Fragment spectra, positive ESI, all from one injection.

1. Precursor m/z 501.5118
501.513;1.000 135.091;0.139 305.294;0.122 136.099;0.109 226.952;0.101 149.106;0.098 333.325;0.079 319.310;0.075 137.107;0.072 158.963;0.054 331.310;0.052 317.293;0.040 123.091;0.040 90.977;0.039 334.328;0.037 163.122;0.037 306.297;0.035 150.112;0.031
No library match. No formula scored well. Small ions: 149.106 C9H13N2+, 137.107 C8H13N2+, 135.091 C8H11N2+, 123.091 C7H11N2+. tR 27.2 min.

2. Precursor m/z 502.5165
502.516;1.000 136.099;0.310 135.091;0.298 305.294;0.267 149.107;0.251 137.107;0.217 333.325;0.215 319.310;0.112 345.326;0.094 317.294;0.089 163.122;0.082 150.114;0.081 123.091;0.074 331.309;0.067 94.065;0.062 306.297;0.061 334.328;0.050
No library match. No formula scored well. Small ions: 163.122 C10H15N2+, 149.107 C9H13N2+, 137.107 C8H13N2+, 135.091 C8H11N2+, 94.065 C6H8N+. tR 26.4 min.

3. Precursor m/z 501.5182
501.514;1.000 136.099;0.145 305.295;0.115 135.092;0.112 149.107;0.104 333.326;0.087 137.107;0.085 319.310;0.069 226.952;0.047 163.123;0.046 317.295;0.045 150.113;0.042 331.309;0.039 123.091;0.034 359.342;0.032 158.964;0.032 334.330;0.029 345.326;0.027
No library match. No formula scored well. Small ions: 163.123 C10H15N2+, 149.107 C9H13N2+, 137.107 C8H13N2+, 135.092 C8H11N2+, 123.091 C7H11N2+. tR 26.4 min.

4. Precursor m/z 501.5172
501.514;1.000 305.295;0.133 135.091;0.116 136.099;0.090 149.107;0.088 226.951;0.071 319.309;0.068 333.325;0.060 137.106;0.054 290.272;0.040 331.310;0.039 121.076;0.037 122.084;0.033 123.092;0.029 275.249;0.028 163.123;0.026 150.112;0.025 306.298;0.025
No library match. Formula candidates: C34H65N2+ (68% of fragment height). Small ions: 163.123 C10H15N2+, 149.107 C9H13N2+, 135.091 C8H11N2+, 123.092 C7H11N2+, 121.076 C7H9N2+. tR 27.2 min.

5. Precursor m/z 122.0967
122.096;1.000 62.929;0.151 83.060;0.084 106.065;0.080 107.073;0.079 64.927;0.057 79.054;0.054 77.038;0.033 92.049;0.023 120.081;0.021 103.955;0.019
C8H12N+; most likely C8H11N as [M+H]+. No structure assigned. tR 26.6 min.

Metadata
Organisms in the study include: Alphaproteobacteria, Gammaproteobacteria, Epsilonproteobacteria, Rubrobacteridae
Instrument: maXis
Preparation in this study: Cultures (100 mL, mostly ASW/HD 1:10) grown 3-5 days; biomass extracted with acetone, reconstituted in acetonitrile; UPLC C18 column, positive ESI, Bruker maXis HD QToF, data-dependent MS/MS.
This injection: method: C18 reversed phase, positive ESI, maXis QToF; extract: acetone extract of biomass; material: bacterial cells
Project: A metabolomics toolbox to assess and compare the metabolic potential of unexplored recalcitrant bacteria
